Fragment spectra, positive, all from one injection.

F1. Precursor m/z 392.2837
(85.0631, 78)
(97.0999, 34)
(104.1057, 32)
(108.0071, 45)
(126.0224, 999) "C2H8NO3S+"
(127.0300, 105)
(128.0230, 36)
(137.1347, 43)
(155.0164, 71) "C7H7O2S+"
(165.1650, 38)
(258.9513, 37)
(267.2687, 100) "C18H35O+ (C2H7NO3S lost)"
(298.9454, 29)
(313.2106, 33)
(333.3026, 29)
(340.9872, 42)
(344.7001, 96)
(351.4344, 31)
(367.2245, 43)
(377.0702, 29)
(390.2774, 32)
(392.2849, 562) "C20H42NO4S+ (precursor)"
Identity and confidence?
[M+H]+ of C20H41NO4S; a weak lead is Tau-C18:0, CCCCCCCCCCCCCCCCCC(=O)NCCS(=O)(=O)O or something close to it. Retention 335 s.
Candidates for C20H41NO4S [M+H]+, with the chance of each: Tau-C18:0, CCCCCCCCCCCCCCCCCC(=O)NCCS(=O)(=O)O 0.59 | none of these 0.41

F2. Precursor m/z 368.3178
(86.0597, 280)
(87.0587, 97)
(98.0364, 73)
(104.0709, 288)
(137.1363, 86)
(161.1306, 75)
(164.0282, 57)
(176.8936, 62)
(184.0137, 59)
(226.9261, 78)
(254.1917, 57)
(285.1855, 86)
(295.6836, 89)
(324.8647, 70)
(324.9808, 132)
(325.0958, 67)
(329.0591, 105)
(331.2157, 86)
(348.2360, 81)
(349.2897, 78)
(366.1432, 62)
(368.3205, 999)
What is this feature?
Ion formula C22H42NO3+; adduct and structure open. A better scan would help confirm this. Retention 363 s.

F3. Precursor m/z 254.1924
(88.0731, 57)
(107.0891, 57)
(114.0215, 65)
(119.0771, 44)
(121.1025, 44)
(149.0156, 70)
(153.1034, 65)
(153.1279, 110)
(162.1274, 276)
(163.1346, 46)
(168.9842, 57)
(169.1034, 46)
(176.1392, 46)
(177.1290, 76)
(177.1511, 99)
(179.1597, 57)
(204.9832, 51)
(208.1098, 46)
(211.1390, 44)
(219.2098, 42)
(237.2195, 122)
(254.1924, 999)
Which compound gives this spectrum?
Losses from the precursor: C2H5NO2 to 179.1597. Fragments with one fitting formula: 121.1025 C9H13+. Retention 375 s.

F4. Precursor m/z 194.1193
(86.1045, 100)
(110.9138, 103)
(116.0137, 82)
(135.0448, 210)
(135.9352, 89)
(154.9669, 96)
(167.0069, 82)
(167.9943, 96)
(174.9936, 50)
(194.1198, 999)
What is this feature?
Best ion formula, uncertain: C11H16NO2+. A better scan would help confirm this. Retention 361 s.

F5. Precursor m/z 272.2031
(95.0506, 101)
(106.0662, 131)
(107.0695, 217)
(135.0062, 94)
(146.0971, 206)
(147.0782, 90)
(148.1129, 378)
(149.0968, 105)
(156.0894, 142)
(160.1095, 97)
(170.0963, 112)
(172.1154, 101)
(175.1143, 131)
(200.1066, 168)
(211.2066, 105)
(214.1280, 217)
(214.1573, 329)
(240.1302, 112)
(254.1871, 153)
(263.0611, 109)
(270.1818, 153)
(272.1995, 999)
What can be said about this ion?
Best ion formula, uncertain: C18H26NO+. A better scan would help confirm this. Retention 370 s.

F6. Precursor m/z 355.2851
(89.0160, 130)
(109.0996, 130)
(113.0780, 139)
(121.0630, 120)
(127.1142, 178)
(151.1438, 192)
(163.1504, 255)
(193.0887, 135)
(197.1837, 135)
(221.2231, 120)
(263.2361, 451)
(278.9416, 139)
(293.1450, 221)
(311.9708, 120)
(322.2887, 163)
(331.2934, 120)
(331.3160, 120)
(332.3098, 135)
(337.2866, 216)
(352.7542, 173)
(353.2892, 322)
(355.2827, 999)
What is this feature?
Best ion formula, uncertain: C21H39O4+. Some main peaks are unassigned, so the spectrum may be mixed. Retention 349 s.

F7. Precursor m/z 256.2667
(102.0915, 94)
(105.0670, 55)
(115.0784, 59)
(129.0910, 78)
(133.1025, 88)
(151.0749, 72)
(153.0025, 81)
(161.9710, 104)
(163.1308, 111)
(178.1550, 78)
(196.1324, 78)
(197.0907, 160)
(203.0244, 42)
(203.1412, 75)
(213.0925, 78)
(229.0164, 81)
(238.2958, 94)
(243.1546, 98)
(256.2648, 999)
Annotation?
Best ion formula, uncertain: C16H34NO+. A better scan would help confirm this. Retention 373 s.

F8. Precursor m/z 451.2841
(81.0699, 149) "C6H9+"
(113.0013, 341) "CH6O4P+"
(154.9398, 120) "CO7P+"
(169.0286, 747)
(170.0307, 218)
(187.0388, 120)
(246.1862, 124)
(255.1957, 132) "C15H27O3+ (C7H17O4P lost)"
(257.0099, 115)
(337.1714, 115)
(339.2918, 999) "C21H39O3+ (CH5O4P lost)"
(340.2528, 196)
(340.2923, 371)
(402.7078, 115)
(409.7479, 154)
(413.2509, 196)
(419.0386, 141)
(425.7849, 132)
(433.2768, 645) "C22H42O6P+ (H2O lost)"
(434.2785, 230)
(448.2485, 145)
(449.4040, 120)
Annotation?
Best ion formula, uncertain: C22H44O7P+. Retention 328 s.
Candidates for C22H43O7P [M+H]+, with the chance of each: CCCCCCCCC=CCCCCCCCC(=O)OCC(O)COP(=O)(O)OC 0.30 | CCCCCCCCC=CCCCCCCCC(=O)OC(CO)COP(=O)(O)OC 0.14 | none of these 0.56

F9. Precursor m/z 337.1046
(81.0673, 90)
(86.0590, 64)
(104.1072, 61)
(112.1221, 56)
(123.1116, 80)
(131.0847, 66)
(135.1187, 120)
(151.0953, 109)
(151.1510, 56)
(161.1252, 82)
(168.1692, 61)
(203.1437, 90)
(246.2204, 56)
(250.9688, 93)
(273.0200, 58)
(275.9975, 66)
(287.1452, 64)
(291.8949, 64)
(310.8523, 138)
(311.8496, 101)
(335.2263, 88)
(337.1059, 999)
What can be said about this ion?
Fragments with one fitting formula: 135.1187 C10H15+, 104.1072 C5H14NO+, 86.0590 C4H8NO+. Often a marker: 104.1072 (choline); isomers are possible. Retention 319 s.

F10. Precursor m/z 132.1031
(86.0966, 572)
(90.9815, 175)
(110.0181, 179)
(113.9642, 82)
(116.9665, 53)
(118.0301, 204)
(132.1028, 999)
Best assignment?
C6H14NO2+; most likely C6H13NO2 as [M+H]+. No structure assigned. Retention 349 s.

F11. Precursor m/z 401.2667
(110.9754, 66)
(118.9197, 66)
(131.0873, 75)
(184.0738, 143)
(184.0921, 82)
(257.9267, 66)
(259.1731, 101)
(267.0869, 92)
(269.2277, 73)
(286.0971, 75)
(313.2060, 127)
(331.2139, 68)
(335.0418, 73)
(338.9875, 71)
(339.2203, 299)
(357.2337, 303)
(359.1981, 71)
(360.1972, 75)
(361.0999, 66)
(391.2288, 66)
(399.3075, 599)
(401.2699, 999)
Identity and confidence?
Ion formula C23H38NaO4+; adduct and structure open. Another ion of the same compound would help confirm this. Retention 346 s.

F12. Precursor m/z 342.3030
(85.1034, 37)
(86.0601, 758) "C4H8NO+"
(87.0432, 60) "C4H7O2+"
(87.0645, 56)
(104.0726, 251) "C4H10NO2+"
(163.0850, 31)
(239.2383, 69) "C16H31O+ (C4H9NO2 lost)"
(247.0790, 37)
(248.0908, 33)
(265.0872, 35)
(272.9123, 30)
(283.2623, 42) "C18H35O2+ (C2H5NO lost)"
(284.9998, 33)
(285.3103, 27)
(299.9352, 31)
(301.1031, 35)
(307.1298, 30)
(318.9298, 28)
(340.2578, 74)
(340.2917, 38)
(340.3632, 52)
(342.3009, 999) "C20H40NO3+ (precursor)"
Which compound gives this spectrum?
Likely GABA-C16:0, CCCCCCCCCCCCCCCC(=O)NCCCC(=O)O or a close isomer (C20H39NO3, [M+H]+). Retention 343 s.
Candidates for C20H39NO3 [M+H]+, with the chance of each: GABA-C16:0, CCCCCCCCCCCCCCCC(=O)NCCCC(=O)O 0.43 | none of these 0.57

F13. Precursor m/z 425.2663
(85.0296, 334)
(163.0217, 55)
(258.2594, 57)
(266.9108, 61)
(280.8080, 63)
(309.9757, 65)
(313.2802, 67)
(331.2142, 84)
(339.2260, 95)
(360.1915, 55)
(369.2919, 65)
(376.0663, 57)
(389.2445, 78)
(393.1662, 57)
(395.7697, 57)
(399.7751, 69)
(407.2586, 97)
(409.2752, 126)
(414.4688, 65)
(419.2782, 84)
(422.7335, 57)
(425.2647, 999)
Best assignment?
Best ion formula, uncertain: C25H38NaO4+. Another ion of the same compound would help confirm this. Retention 340 s.

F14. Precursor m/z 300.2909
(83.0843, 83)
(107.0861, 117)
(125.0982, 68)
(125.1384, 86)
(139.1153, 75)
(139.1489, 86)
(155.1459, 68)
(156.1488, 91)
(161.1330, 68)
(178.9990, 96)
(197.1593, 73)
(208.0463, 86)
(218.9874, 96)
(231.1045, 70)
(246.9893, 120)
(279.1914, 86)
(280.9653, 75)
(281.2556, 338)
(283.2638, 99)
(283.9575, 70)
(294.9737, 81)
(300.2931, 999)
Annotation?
Best ion formula, uncertain: C18H38NO2+. Retention 330 s.

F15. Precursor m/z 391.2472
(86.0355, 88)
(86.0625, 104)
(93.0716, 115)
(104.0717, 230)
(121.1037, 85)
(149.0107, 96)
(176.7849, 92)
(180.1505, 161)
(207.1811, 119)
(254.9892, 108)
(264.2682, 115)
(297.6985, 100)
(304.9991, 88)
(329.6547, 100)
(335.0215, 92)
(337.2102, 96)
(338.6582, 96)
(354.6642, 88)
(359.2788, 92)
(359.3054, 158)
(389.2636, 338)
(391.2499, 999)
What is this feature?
Best ion formula, uncertain: C21H36NaO5+. Another ion of the same compound would help confirm this. Retention 321 s.

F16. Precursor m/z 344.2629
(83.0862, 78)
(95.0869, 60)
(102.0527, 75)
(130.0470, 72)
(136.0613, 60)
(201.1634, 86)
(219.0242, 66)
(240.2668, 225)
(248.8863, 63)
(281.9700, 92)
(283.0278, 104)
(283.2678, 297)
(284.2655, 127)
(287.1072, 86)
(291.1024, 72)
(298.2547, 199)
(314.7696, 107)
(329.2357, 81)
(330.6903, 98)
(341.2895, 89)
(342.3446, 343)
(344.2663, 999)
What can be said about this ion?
Fragments with one fitting formula: 95.0869 C7H11+, 83.0862 C6H11+. Retention 327 s.

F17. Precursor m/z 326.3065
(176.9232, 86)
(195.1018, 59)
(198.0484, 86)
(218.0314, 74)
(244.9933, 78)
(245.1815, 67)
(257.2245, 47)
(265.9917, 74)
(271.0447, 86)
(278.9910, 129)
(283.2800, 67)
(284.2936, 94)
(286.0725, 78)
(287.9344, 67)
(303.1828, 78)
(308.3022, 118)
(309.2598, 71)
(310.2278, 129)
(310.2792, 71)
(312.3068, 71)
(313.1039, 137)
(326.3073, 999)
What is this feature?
Ion formula C20H40NO2+; adduct and structure open. Retention 355 s.

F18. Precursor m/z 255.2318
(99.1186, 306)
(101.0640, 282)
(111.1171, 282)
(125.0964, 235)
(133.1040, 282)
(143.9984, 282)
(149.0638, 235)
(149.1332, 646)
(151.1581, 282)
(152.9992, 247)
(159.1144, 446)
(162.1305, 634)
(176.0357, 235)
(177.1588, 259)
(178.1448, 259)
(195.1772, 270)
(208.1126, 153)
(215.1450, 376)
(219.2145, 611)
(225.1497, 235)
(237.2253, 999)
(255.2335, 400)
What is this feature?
C16H31O2+; most likely C16H30O2 as [M+H]+. No structure assigned. Retention 377 s.

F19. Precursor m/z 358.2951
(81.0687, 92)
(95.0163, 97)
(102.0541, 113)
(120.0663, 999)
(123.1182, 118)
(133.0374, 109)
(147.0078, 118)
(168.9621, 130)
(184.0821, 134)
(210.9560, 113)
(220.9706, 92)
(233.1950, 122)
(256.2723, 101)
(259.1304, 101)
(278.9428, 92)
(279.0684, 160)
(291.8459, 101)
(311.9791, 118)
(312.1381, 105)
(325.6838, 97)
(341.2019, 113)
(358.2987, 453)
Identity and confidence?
Best ion formula, uncertain: C20H40NO4+. Retention 324 s.

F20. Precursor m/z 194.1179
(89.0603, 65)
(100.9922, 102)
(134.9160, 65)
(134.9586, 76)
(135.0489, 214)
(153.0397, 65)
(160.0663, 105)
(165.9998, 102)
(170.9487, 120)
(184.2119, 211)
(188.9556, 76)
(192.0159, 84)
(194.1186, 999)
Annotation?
Best ion formula, uncertain: C11H16NO2+. A better scan would help confirm this. Retention 325 s.

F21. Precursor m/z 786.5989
(124.9998, 125) "C2H6O4P+"
(146.9847, 37)
(164.0109, 53) "C4H7NO4P+"
(184.0753, 999)
(269.9139, 30)
(467.2568, 32)
(493.1469, 33)
(510.0053, 34)
(599.5060, 76)
(600.5052, 34)
(602.5452, 30)
(605.5256, 34)
(606.5569, 61) "C35H77NO4P+ (C9H8O4 lost)"
(661.7595, 34)
(669.1417, 32)
(723.4974, 31)
(724.4907, 35)
(729.0472, 33)
(782.5610, 77)
(783.5744, 204)
(784.5866, 37)
(786.6025, 342) "C44H85NO8P+ (precursor)"
Identity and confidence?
Best ion formula, uncertain: C44H85NO8P+. Likely class: Glycerophospholipids. Retention 335 s.

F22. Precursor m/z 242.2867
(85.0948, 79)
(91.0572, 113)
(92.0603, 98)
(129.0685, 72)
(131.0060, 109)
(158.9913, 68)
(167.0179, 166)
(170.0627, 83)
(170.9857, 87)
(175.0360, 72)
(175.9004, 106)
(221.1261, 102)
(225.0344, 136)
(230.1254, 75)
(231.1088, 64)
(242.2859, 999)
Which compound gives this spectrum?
Best ion formula, uncertain: C16H36N+. A better scan would help confirm this. Retention 342 s.

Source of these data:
Sample origin: Mus musculus
Instrument: Bruker impact HD (Q-TOF)
Preparation in this study: Untargeted LC-MS/MS on a Bruker impact HD Q-TOF of extracts from maternal and fetal tissues, serum, urine, feces and cecal content.
Run details: material: fetal brain; time: embryonic day 17.5
Study: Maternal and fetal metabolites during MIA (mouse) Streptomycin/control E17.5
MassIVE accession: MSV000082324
